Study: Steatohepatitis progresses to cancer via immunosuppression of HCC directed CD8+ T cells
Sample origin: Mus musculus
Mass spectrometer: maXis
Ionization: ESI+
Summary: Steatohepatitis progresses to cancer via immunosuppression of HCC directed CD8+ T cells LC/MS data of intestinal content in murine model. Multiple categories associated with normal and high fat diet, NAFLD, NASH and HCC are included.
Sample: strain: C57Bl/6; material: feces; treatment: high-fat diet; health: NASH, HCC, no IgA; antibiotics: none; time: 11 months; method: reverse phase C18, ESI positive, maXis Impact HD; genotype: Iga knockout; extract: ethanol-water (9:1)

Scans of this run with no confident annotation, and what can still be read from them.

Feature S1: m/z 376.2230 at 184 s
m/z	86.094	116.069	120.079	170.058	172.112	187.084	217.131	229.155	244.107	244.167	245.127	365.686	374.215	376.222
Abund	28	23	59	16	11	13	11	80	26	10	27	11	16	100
Ion formula probably C20H30N3O4+. (p = 0.59).
Structure candidates for C20H29N3O4 [M+H]+, most likely first: Phe-Pro-Ile, CCC(C)C(NC(=O)C1CCCN1C(=O)C(N)Cc1ccccc1)C(=O)O (0.15); CC(C)C(NC(=O)C1CCN(C(=O)C(N)Cc2ccccc2)CC1)C(=O)O (0.09); Ile-Phe-Pro, CCC(C)C(N)C(=O)NC(Cc1ccccc1)C(=O)N1CCCC1C(=O)O (0.04); none of these (0.72)
Assigned peaks: 116.069 = C5H10NO2+; 120.079 = C8H10N+; 170.058 = C11H8NO+; 172.112 = C12H14N+; 187.084 = C11H11N2O+; 217.131 = C13H17N2O+; 244.107 = C13H14N3O2+; 244.167 = C16H22NO+; 245.127 = C14H17N2O2+; 376.222 = C20H30N3O4+ precursor

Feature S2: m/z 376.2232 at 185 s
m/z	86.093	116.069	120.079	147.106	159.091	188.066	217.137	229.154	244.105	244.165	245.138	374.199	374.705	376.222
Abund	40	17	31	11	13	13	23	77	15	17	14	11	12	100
Ion formula probably C20H30N3O4+. (p = 0.59).
Structure candidates for C20H29N3O4 [M+H]+, most likely first: CC(C)C(NC(=O)C1CCN(C(=O)C(N)Cc2ccccc2)CC1)C(=O)O (0.15); Phe-Pro-Ile, CCC(C)C(NC(=O)C1CCCN1C(=O)C(N)Cc1ccccc1)C(=O)O (0.12); Phe-Leu-Pro, CC(C)CC(NC(=O)C(N)Cc1ccccc1)C(=O)N1CCCC1C(=O)O (0.06); Leu-Phe-Pro, CC(C)CC(N)C(=O)NC(Cc1ccccc1)C(=O)N1CCCC1C(=O)O (0.04); none of these (0.63)
Assigned peaks: 116.069 = C5H10NO2+; 120.079 = C8H10N+; 159.091 = C10H11N2+; 188.066 = C6H10N3O4+; 229.154 = C11H21N2O3+; 244.105 = C13H14N3O2+; 244.165 = C11H22N3O3+; 245.138 = C15H19NO2+•; 376.222 = C20H30N3O4+ precursor

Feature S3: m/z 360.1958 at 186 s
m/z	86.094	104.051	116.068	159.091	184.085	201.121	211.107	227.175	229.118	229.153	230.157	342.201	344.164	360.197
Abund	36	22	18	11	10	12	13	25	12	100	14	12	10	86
Formula: undetermined. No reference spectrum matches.

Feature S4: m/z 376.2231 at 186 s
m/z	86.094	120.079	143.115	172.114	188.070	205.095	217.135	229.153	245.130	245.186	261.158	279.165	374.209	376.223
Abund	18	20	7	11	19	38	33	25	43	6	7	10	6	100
C20H30N3O4+; most likely C20H29N3O4 as [M+H]+. No structure assigned. A better scan would help confirm this. (p = 0.74).
Structure candidates for C20H29N3O4 [M+H]+, most likely first: Ile-Phe-Pro, CCC(C)C(N)C(=O)NC(Cc1ccccc1)C(=O)N1CCCC1C(=O)O (0.10); Leu-Phe-Pro, CC(C)CC(N)C(=O)NC(Cc1ccccc1)C(=O)N1CCCC1C(=O)O (0.10); Phe-Leu-Pro, CC(C)CC(NC(=O)C(N)Cc1ccccc1)C(=O)N1CCCC1C(=O)O (0.07); Phe-Ile-Pro, CCC(C)C(NC(=O)C(N)Cc1ccccc1)C(=O)N1CCCC1C(=O)O (0.06); Phe-Pro-Ile, CCC(C)C(NC(=O)C1CCCN1C(=O)C(N)Cc1ccccc1)C(=O)O (0.05); none of these (0.62)
Assigned peaks: 120.079 = C8H10N+; 188.070 = C11H10NO2+; 205.095 = C11H13N2O2+; 229.153 = C11H21N2O3+; 245.130 = C19H17+; 245.186 = C12H25N2O3+; 261.158 = C15H21N2O2+; 376.223 = C20H30N3O4+ precursor

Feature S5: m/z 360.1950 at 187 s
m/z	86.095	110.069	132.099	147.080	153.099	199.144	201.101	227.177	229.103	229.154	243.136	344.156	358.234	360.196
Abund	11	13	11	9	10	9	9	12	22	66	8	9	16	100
Ion formula probably C16H30N3O4S+. (p = 0.65).
Structure candidates for C16H29N3O4S [M+H]+, most likely first: Met-Pro-Ile, CCC(C)C(NC(=O)C1CCCN1C(=O)C(N)CCSC)C(=O)O (0.38); Met-Pro-Leu, CSCCC(N)C(=O)N1CCCC1C(=O)NC(CC(C)C)C(=O)O (0.05); none of these (0.57)
Assigned peaks: 86.095 = C5H12N+; 147.080 = C10H11O+; 199.144 = C10H19N2O2+; 229.103 = C15H17S+; 229.154 = C11H21N2O3+; 243.136 = C14H17N3O+•; 360.196 = C16H30N3O4S+ precursor

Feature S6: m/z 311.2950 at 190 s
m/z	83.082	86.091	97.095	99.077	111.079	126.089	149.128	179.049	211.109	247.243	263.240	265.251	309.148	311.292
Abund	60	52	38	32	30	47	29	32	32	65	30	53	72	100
Ion formula probably C20H39O2+. Some main peaks are unassigned, so the spectrum may be mixed.

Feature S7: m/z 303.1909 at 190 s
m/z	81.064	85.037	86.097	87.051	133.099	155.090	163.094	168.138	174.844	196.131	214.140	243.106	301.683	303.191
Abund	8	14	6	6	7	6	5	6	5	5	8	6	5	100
By mass alone: 86.097 C5H12N+. Commonly read as 86.097 (leucine or isoleucine immonium), though other structures fit. Formula: undetermined. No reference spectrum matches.

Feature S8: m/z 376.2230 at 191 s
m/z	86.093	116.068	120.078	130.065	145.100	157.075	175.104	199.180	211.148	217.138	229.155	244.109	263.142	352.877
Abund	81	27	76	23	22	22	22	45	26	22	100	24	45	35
By mass alone: 157.075 C10H9N2+, 145.100 C11H13+, 130.065 C9H8N+. Commonly read as 130.065 (indole methylene), though other structures fit. Formula: undetermined. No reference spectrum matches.

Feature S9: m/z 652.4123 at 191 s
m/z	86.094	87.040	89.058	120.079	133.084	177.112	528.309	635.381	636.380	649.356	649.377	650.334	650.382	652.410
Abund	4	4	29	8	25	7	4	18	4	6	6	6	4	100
Ion formula C28H62NO15+; adduct and structure open.

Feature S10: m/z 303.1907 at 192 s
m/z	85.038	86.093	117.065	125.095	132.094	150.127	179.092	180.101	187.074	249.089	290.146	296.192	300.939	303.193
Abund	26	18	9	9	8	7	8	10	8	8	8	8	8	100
By mass alone: 150.127 C10H16N+, 85.038 C3H5N2O+. Formula: undetermined. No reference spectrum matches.

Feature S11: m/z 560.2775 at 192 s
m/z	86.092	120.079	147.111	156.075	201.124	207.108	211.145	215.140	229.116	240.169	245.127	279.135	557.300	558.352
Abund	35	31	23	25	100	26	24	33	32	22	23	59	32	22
By mass alone: 147.111 C6H15N2O2+. Formula: undetermined. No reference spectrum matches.

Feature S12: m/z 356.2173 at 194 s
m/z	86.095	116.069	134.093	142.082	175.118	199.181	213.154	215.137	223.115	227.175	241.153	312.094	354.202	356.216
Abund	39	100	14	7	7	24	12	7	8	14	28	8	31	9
C17H30N3O5+; most likely C17H29N3O5 as [M+H]+. No structure assigned. A better scan would help confirm this. (p = 0.71).
Structure candidates for C17H29N3O5 [M+H]+, most likely first: CCCNC1OC1C(=O)NC(C(=O)N1CCCC1C(=O)O)C(C)CC (0.10); CCCNC(=O)C1OC1NC(C(=O)N1CCCC1C(=O)O)C(C)CC (0.03); none of these (0.87)
Assigned peaks: 86.095 = C5H12N+; 116.069 = C5H10NO2+; 215.137 = C10H19N2O3+; 227.175 = C12H23N2O2+; 241.153 = C12H21N2O3+; 356.216 = C17H30N3O5+ precursor

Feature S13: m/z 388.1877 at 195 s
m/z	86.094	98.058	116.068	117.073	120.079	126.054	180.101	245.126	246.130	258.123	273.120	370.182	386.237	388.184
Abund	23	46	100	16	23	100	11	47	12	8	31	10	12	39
C20H26N3O5+; most likely C20H25N3O5 as [M+H]+. No structure assigned. Likely class: Carboxylic acids and derivatives. A better scan would help confirm this. (p = 0.93).
Structure candidates for C20H25N3O5 [M+H]+, most likely first: O=CN1CCCC1C(=O)NC(Cc1ccccc1)C(=O)N1CCCC1C(=O)O (in silico) (0.18); none of these (0.82)
Assigned peaks: 120.079 = C8H10N+; 126.054 = C6H8NO2+; 180.101 = C10H14NO2+; 245.126 = C14H17N2O2+; 258.123 = C14H16N3O2+; 273.120 = C15H17N2O3+; 388.184 = C20H26N3O5+ precursor

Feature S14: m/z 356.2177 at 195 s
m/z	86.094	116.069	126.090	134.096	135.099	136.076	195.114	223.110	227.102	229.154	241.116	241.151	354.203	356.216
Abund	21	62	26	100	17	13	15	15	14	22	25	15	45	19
Ion formula probably C17H30N3O5+. A better scan would help confirm this. (p = 0.79).
Assigned peaks: 116.069 = C5H10NO2+; 126.090 = C7H12NO+; 134.096 = C9H12N+; 136.076 = C8H10NO+; 195.114 = C15H15+; 223.110 = C16H15O+; 227.102 = C10H15N2O4+; 229.154 = C11H21N2O3+; 241.116 = C11H17N2O4+; 241.151 = C12H21N2O3+; 356.216 = C17H30N3O5+ precursor

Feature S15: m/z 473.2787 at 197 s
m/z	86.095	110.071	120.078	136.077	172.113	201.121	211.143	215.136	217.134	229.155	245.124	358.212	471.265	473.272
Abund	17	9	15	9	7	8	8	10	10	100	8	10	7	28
Ion formula probably C25H37N4O5+. A better scan would help confirm this. (p = 0.73).
Structure candidates for C25H36N4O5 [M+H]+, most likely first: CCC(C)C(NC(=O)C1CCCN1C(=O)C(Cc1ccccc1)NC(=O)C1CCCN1)C(=O)O (in silico) (0.12); none of these (0.88)
Assigned peaks: 86.095 = C5H12N+; 110.071 = C5H8N3+; 201.121 = C9H17N2O3+; 211.143 = C11H19N2O2+; 215.136 = C10H19N2O3+; 217.134 = C13H17N2O+; 229.155 = C14H19N3+•; 245.124 = C9H17N4O4+; 358.212 = C20H28N3O3+; 473.272 = C25H37N4O5+ precursor

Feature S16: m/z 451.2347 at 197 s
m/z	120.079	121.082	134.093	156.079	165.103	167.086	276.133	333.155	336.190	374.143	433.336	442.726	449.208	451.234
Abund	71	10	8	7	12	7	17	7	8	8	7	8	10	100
Tentative formulas, best first: C23H36N2O5P+ (score 0.13, explains 68%). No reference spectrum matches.

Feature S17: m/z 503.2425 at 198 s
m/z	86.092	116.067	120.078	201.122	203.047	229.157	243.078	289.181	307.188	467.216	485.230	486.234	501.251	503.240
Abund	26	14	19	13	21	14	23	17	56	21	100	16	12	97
Ion formula probably C26H40NaO6S+. Another ion of the same compound would help confirm this. (p = 0.89).
Assigned peaks: 201.122 = C12H18NaO+; 229.157 = C16H21O+; 289.181 = C15H29O3S+; 485.230 = C26H38NaO5S+ loss of H2O; 503.240 = C26H40NaO6S+ precursor

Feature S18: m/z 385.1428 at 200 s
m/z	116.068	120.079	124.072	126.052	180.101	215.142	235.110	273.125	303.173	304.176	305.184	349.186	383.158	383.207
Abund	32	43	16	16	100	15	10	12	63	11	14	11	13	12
Mass differences fit SO3 to 305.184. Tentative formulas, best first: C20H22ClN4O2+ (score 0.23, explains 68%). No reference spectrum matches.

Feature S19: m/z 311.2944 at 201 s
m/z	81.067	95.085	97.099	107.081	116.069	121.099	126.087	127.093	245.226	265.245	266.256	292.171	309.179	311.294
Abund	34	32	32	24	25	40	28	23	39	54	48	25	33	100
Ion formula probably C20H39O2+. Some main peaks are unassigned, so the spectrum may be mixed.

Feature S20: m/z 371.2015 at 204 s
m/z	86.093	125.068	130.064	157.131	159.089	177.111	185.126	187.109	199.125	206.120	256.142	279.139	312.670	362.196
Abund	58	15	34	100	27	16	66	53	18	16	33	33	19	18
By mass alone: 130.064 C9H8N+. Commonly read as 130.064 (indole methylene), though other structures fit. Formula: undetermined. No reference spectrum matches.

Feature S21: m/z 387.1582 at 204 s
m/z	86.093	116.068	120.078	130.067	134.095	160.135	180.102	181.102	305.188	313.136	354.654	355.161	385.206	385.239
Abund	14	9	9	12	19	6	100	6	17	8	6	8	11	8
By mass alone: 134.095 C9H12N+. Formula: undetermined. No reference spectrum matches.

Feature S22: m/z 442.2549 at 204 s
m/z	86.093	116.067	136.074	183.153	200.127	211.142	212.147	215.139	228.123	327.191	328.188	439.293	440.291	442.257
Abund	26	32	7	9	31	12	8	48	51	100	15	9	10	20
[M+H]+ of C21H35N3O7; a weak lead is COC(=O)CCC(=O)NC(CC(C)C)C(=O)NC(C(=O)N1CCCC1C(=O)O)C(C)C or something close to it. (p = 0.52).
Structure candidates for C21H35N3O7 [M+H]+, most likely first: COC(=O)CCC(=O)NC(CC(C)C)C(=O)NC(C(=O)N1CCCC1C(=O)O)C(C)C (0.11); CC(C)CC(NC(=O)CCCC(=O)O)C(=O)NC(C(=O)N1CCCC1C(=O)O)C(C)C (in silico) (0.03); none of these (0.86)
Assigned peaks: 136.074 = C8H10NO+; 200.127 = C10H18NO3+; 211.142 = C11H19N2O2+; 215.139 = C10H19N2O3+; 228.123 = C11H18NO4+; 327.191 = C16H27N2O5+; 328.188 = C20H26NO3+; 442.257 = C21H36N3O7+ precursor

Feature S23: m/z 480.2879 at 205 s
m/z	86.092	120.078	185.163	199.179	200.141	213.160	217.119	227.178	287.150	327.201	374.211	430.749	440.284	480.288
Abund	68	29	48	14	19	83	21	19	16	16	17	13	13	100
Formula: undetermined. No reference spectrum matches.

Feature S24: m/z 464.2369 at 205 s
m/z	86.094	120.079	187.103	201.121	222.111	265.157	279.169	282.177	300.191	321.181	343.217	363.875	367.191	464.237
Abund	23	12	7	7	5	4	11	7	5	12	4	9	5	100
Ion formula C21H35N3NaO7+; adduct and structure open. Another ion of the same compound would help confirm this. (p = 0.94).
Assigned peaks: 120.079 = C8H10N+; 187.103 = C6H16N2NaO3+; 222.111 = C12H16NO3+; 265.157 = C19H21O+; 343.217 = C15H32N2NaO5+; 464.237 = C21H35N3NaO7+ precursor

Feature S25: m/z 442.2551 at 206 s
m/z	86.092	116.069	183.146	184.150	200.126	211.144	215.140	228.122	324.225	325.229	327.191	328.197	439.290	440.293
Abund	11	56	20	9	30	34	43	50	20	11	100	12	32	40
[M+H]+ of C21H35N3O7; a weak lead is COC(=O)CCC(=O)NC(CC(C)C)C(=O)NC(C(=O)N1CCCC1C(=O)O)C(C)C or something close to it. Likely class: Carboxylic acids and derivatives. (p = 0.51).
Structure candidates for C21H35N3O7 [M+H]+, most likely first: COC(=O)CCC(=O)NC(CC(C)C)C(=O)NC(C(=O)N1CCCC1C(=O)O)C(C)C (0.11); CC(C)CC(NC(=O)CCCC(=O)O)C(=O)NC(C(=O)N1CCCC1C(=O)O)C(C)C (in silico) (0.03); none of these (0.86)
Assigned peaks: 116.069 = C5H10NO2+; 200.126 = C10H18NO3+; 211.144 = C11H19N2O2+; 228.122 = C11H18NO4+; 324.225 = C17H30N3O3+; 327.191 = C16H27N2O5+

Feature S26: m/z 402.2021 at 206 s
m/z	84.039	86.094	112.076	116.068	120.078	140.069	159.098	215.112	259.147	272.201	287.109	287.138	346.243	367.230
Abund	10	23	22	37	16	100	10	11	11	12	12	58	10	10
C21H28N3O5+; most likely C21H27N3O5 as [M+H]+. No structure assigned. (p = 0.78).
Structure candidates for C21H27N3O5 [M+H]+, most likely first: CC(=O)N1CCCC1C(=O)NC(Cc1ccccc1)C(=O)N1CCCC1C(=O)O (in silico) (0.11); none of these (0.89)
Assigned peaks: 112.076 = C6H10NO+; 140.069 = C7H10NO2+; 259.147 = C20H19+; 272.201 = C18H26NO+; 287.138 = C16H19N2O3+

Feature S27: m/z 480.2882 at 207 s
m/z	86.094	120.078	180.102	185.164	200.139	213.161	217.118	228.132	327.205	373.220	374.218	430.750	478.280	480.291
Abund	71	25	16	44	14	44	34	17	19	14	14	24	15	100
Formula: undetermined. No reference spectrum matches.

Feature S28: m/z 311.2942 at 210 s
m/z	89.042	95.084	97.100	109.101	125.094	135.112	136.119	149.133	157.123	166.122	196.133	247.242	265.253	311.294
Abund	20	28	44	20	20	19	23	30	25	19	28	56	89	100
Ion formula C20H39O2+; adduct and structure open.

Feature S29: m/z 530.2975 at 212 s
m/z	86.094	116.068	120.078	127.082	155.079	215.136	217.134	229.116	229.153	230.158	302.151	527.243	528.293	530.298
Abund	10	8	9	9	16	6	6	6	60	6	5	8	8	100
Ion formula probably C27H40N5O6+. A better scan would help confirm this. (p = 0.77).
Assigned peaks: 155.079 = C5H9N5O+•; 217.134 = C13H17N2O+; 229.153 = C11H21N2O3+; 530.298 = C27H40N5O6+ precursor
